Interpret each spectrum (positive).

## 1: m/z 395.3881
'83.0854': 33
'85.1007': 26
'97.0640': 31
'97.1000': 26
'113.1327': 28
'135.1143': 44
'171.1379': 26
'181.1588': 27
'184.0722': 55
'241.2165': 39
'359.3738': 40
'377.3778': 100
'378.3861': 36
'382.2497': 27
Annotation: Losses from the precursor: H2O to 377.3778. Small ions: 171.1379 C10H19O2+, 113.1327 C8H17+, 85.1007 C6H13+, 83.0854 C6H11+. Observed at 11.7 min.

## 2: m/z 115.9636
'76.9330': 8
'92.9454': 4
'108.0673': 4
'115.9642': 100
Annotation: Reads as inorganic or metal-containing ion. A better scan would help confirm this. Estimated probability 0.78. Observed at 11.9 min.

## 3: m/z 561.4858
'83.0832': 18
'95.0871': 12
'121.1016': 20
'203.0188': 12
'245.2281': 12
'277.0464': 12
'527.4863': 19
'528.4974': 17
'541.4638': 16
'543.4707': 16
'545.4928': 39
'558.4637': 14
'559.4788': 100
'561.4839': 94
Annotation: Tentative composition C36H65O4+. A better scan would help confirm this. Observed at 12.0 min.

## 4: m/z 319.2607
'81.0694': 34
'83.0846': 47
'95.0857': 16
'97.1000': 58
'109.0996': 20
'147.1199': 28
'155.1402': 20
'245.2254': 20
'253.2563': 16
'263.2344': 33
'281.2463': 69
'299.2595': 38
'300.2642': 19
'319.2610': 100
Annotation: Tentatively the lipid FA 18:1 methyl ester (C19H36O2, [M+Na]+). This ion alone may not settle the call. Estimated probability 0.52. Observed at 11.8 min.
Peaks:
- 81.0694 = C6H9+
- 83.0846 = C6H11+
- 95.0857 = C7H11+
- 97.1000 = C7H13+
- 245.2254 = C18H29+
- 263.2344 = C16H32NaO+
- 281.2463 = C18H33O2+
- 319.2610 = C19H36NaO2+ (precursor)

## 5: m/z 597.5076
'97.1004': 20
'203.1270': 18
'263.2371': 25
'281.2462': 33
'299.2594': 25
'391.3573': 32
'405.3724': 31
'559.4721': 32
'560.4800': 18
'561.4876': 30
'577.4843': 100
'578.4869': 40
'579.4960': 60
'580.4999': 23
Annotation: Tentative composition C36H69O6+. Observed at 11.5 min.

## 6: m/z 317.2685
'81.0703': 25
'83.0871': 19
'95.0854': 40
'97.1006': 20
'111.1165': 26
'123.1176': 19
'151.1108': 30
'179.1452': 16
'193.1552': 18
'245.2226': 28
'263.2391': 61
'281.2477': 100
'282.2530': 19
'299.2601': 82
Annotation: The ion is C18H37O4+. A better scan would help confirm this. Observed at 11.7 min.

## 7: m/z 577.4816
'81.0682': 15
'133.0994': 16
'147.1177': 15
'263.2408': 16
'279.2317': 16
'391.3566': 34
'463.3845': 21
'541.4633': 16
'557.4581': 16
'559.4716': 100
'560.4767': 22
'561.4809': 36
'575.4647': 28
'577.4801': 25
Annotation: Tentative composition C36H65O5+. Observed at 11.9 min.

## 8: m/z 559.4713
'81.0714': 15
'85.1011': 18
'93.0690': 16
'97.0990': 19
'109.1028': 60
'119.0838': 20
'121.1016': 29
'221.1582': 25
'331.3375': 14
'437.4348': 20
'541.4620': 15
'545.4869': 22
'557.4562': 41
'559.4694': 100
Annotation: Tentative composition C36H63O4+. Observed at 11.9 min.

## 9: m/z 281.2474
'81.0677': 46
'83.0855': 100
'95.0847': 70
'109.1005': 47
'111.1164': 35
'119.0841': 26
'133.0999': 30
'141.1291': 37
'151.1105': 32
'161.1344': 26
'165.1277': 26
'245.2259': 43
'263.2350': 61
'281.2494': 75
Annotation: Losses from the precursor: 2 H2O to 245.2259. Small ions: 111.1164 C8H15+, 109.1005 C8H13+, 83.0855 C6H11+. Observed at 11.6 min.

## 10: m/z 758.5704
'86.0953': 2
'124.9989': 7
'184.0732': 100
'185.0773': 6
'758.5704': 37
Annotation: Tentatively the lipid PC 34:2 (C42H80NO8P, [M+H]+). Estimated probability 0.54. Observed at 12.0 min.
Peaks:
- 124.9989 = C2H6O4P+
- 184.0732 = C5H15NO4P+
- 758.5704 = C42H81NO8P+ (precursor)

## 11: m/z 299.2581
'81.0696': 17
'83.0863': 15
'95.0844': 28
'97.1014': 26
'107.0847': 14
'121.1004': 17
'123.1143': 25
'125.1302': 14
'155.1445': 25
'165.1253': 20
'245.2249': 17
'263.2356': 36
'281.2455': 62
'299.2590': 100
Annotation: The ion is C18H35O3+. A better scan would help confirm this. Observed at 11.6 min.

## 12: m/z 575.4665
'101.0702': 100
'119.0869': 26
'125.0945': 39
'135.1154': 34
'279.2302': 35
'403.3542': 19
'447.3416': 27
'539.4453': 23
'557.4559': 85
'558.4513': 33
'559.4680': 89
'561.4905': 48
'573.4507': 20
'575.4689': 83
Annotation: Tentative composition C36H63O5+. Observed at 11.5 min.

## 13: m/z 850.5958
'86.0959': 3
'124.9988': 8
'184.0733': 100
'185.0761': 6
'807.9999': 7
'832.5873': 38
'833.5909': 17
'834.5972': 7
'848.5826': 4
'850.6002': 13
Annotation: Probably PC 40:6;O, C48H84NO9P, as [M+H]+. Estimated probability 0.86. Observed at 11.9 min.
Peaks:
- 124.9988 = C2H6O4P+
- 184.0733 = C5H15NO4P+
- 850.6002 = C48H85NO9P+ (precursor)

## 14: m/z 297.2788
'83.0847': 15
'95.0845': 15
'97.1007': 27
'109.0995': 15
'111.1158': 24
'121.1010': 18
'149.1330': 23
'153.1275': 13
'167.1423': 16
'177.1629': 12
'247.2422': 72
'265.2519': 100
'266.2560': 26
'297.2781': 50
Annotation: Probably FA 18:1 methyl ester, C19H36O2, as [M+H]+. Estimated probability 0.80. Observed at 11.8 min.
Peaks:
- 83.0847 = C6H11+
- 95.0845 = C7H11+
- 97.1007 = C7H13+
- 111.1158 = C8H15+
- 121.1010 = C9H13+
- 149.1330 = C11H17+
- 153.1275 = C10H17O+
- 167.1423 = C11H19O+
- 247.2422 = C18H31+
- 265.2519 = C18H33O+
- 297.2781 = C19H37O2+ (precursor)

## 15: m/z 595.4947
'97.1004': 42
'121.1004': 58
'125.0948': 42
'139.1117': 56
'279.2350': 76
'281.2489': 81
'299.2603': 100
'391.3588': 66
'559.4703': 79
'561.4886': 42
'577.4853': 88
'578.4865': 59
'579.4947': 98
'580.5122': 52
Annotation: The ion is C36H67O6+. A better scan would help confirm this. Observed at 11.5 min.

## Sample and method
Sample origin: Homo sapiens
MS platform: maXis 4G
Preparation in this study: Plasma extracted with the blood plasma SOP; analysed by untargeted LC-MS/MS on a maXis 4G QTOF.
Clinical group: healthy
Material: blood plasma
Study: Nobel twin study blood plasma
Repository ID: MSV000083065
